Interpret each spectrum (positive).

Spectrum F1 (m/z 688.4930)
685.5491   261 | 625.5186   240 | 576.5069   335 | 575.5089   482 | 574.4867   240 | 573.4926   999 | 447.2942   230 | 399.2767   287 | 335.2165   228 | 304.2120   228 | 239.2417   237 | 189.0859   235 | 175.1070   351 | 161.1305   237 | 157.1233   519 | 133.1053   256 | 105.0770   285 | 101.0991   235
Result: Ion formula probably C37H71NO8P+. A better scan would help confirm this. It comes off at 8.9 min.

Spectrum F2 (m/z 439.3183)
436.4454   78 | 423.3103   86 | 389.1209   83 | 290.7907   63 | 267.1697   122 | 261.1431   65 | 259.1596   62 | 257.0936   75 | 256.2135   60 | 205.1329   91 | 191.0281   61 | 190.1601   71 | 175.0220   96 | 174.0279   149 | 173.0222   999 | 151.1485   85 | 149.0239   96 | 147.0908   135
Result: Ion formula probably C27H44NaO3+. Another ion of the same compound would help confirm this. It comes off at 9.0 min.

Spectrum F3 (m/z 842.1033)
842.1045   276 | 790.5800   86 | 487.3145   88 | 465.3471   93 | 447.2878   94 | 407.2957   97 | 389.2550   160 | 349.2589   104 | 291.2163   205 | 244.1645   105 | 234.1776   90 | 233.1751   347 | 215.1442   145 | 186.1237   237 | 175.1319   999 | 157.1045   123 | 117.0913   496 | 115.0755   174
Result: Small ions: 117.0913 C6H13O2+, 115.0755 C6H11O2+. Formula: undetermined. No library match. It comes off at 9.1 min.

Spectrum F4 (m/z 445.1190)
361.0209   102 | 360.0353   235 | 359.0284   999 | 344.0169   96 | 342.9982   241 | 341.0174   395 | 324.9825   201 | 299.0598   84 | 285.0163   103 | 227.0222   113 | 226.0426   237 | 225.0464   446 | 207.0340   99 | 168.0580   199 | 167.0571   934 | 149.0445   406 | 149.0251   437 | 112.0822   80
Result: Reads as siloxane background ion. Estimated probability 0.95. It comes off at 9.1 min.

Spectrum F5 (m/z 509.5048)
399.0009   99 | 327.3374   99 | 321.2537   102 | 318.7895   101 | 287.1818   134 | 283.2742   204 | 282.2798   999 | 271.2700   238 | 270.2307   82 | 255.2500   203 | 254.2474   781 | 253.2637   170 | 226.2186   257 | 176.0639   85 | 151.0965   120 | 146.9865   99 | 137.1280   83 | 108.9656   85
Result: Ion C32H65N2O2+, likely [M+H]+ of C32H64N2O2; structure open. A better scan would help confirm this. Estimated probability 0.89. It comes off at 9.7 min.
Peak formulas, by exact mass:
- 253.2637 C16H33N2+
- 254.2474 C16H32NO+
- 282.2798 C18H36NO+
- 283.2742 C17H35N2O+
- 327.3374 C20H43N2O+ (loss of C12H22O)
Structure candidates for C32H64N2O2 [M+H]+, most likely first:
- 0.45 N-[2-(tetradecanoylamino)ethyl]hexadecanamide, CCCCCCCCCCCCCCCC(=O)NCCNC(=O)CCCCCCCCCCCCC
- 0.55 not listed

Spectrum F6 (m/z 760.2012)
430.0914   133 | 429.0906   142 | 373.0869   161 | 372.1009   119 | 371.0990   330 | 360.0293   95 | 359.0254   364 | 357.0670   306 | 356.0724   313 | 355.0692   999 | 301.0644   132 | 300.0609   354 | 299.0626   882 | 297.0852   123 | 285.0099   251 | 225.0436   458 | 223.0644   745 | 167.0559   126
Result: Reads as siloxane background ion. Estimated probability 0.95. It comes off at 9.8 min.

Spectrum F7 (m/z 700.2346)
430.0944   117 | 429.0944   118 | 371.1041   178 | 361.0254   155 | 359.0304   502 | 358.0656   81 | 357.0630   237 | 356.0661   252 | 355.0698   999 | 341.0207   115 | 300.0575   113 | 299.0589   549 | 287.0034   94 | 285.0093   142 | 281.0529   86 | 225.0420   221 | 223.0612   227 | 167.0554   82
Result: Reads as siloxane background ion. Estimated probability 0.95. It comes off at 9.8 min.

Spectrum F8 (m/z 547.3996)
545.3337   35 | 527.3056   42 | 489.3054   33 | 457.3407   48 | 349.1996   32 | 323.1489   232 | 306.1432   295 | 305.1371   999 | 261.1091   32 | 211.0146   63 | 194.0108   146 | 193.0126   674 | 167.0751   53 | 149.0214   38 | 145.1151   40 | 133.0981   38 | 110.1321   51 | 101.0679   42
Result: Ion C33H55O6+, likely [M+H]+ of C33H54O6; structure open. Class: Benzene and substituted derivatives. Estimated probability 0.95. It comes off at 9.9 min.
Peak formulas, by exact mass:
- 193.0126 C9H5O5+
- 305.1371 C17H21O5+
- 323.1489 C17H23O6+
Structure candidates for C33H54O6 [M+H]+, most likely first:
- 0.27 Tris(2-ethylhexyl)trimellitate, CCCCC(CC)COC(=O)c1ccc(C(=O)OCC(CC)CCCC)c(C(=O)OCC(CC)CCCC)c1
- 0.19 trioctyl benzene-1,2,4-tricarboxylate, CCCCCCCCOC(=O)c1ccc(C(=O)OCCCCCCCC)c(C(=O)OCCCCCCCC)c1
- 0.05 tris(6-methylheptyl) benzene-1,2,4-tricarboxylate, CC(C)CCCCCOC(=O)c1ccc(C(=O)OCCCCCC(C)C)c(C(=O)OCCCCCC(C)C)c1
- 0.04 trioctan-2-yl benzene-1,2,4-tricarboxylate, CCCCCCC(C)OC(=O)c1ccc(C(=O)OC(C)CCCCCC)c(C(=O)OC(C)CCCCCC)c1
- 0.45 not listed

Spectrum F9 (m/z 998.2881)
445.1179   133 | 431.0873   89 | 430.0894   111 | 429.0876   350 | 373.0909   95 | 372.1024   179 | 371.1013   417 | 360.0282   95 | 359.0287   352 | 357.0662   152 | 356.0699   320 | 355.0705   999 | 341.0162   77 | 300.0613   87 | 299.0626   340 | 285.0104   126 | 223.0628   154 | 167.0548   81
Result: Reads as siloxane background ion. Estimated probability 0.95. It comes off at 10.5 min.

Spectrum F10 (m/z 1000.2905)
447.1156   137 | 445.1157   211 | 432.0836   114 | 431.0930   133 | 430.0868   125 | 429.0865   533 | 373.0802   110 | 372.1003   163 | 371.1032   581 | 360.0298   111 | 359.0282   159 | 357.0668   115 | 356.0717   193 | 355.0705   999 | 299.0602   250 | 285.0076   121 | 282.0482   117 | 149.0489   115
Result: Reads as siloxane background ion. Estimated probability 0.95. It comes off at 10.6 min.

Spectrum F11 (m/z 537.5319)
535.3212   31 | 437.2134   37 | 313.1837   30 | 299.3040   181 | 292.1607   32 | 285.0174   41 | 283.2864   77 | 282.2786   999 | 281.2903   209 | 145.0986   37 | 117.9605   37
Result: [M+H]+ of C34H68N2O2; a weak lead is N-[2-(hexadecanoylamino)ethyl]hexadecanamide, CCCCCCCCCCCCCCCC(=O)NCCNC(=O)CCCCCCCCCCCCCCC or something close to it. A better scan would help confirm this. Estimated probability 0.66. It comes off at 11.0 min.
Peak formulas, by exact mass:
- 282.2786 C18H36NO+
- 299.3040 C18H39N2O+
Structure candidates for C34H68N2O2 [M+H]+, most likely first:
- 0.66 N-[2-(hexadecanoylamino)ethyl]hexadecanamide, CCCCCCCCCCCCCCCC(=O)NCCNC(=O)CCCCCCCCCCCCCCC
- 0.34 not listed

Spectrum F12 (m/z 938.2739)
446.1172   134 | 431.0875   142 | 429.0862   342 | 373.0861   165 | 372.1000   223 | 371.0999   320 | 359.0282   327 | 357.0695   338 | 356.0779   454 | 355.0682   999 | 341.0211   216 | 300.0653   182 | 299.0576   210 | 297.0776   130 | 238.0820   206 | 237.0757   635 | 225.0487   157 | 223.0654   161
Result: Reads as siloxane background ion. A better scan would help confirm this. Estimated probability 0.91. It comes off at 11.0 min.

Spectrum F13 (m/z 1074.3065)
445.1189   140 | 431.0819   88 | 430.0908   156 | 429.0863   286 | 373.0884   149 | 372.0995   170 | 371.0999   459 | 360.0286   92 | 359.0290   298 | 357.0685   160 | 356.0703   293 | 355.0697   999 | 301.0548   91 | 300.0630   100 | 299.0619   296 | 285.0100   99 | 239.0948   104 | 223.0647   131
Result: Reads as siloxane background ion. Estimated probability 0.95. It comes off at 11.2 min.

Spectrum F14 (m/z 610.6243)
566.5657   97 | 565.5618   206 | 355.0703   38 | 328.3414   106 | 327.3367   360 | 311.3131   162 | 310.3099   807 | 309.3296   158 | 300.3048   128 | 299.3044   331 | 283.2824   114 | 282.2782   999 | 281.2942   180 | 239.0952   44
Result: Formula candidates: C38H80N3O2+ (53% of fragment height). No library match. It comes off at 11.5 min.

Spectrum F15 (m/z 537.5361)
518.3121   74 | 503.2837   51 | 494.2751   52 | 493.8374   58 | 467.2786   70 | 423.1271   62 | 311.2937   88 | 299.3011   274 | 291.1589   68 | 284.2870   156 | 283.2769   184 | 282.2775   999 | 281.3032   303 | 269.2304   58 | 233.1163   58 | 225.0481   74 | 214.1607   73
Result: Ion C34H69N2O2+, likely [M+H]+ of C34H68N2O2; structure open. Estimated probability 0.75. It comes off at 11.8 min.
Peak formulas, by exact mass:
- 282.2775 C18H36NO+
- 311.2937 C20H39O2+
Structure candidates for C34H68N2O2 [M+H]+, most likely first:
- 0.46 N-[2-(hexadecanoylamino)ethyl]hexadecanamide, CCCCCCCCCCCCCCCC(=O)NCCNC(=O)CCCCCCCCCCCCCCC
- 0.54 not listed

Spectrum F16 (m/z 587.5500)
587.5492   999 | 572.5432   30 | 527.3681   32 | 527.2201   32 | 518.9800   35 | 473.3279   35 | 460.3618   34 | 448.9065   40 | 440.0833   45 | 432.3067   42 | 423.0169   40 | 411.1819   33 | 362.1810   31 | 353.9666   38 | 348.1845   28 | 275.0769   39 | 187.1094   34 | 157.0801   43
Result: Composition C36H72N2NaO2+; not identified further. Another ion of the same compound would help confirm this. It comes off at 12.1 min.

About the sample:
Instrument: maXis
Method: maXis Q-TOF, C18, positive ESI
Run type: blank
Study: 3DAtta texana fungus garden
